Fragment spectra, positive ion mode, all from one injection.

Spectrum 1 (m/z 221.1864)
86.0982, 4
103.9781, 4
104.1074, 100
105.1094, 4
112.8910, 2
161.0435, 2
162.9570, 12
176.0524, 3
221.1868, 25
Tentative formulas, best first: C10H25N2O3+ (score 0.11, explains 37%). By mass alone: 104.1074 C5H14NO+. RT 17 s.

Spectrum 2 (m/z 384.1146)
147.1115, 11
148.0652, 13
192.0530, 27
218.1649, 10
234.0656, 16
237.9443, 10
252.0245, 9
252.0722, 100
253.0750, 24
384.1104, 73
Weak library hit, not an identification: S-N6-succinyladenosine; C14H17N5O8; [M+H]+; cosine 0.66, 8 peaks. Tentative formulas, best first: C16H23N3O4PS+ (score 0.36, explains 71%). Losses from the precursor: C5H8O4 to 252.0722. RT 39 s.

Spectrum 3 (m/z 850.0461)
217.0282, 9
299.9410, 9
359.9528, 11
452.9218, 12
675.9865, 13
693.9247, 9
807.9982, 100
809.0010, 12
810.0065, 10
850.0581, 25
Losses from the precursor: C3H6 to 807.9982. RT 53 s.

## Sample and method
Sample origin: Mus musculus
Instrument: maXis
Study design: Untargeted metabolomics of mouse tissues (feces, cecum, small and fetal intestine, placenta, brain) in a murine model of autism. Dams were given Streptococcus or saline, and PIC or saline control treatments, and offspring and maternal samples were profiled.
Treatment: control with PIC
Material: fetal intestine
Data set: CalTech murine model autism study
Tags: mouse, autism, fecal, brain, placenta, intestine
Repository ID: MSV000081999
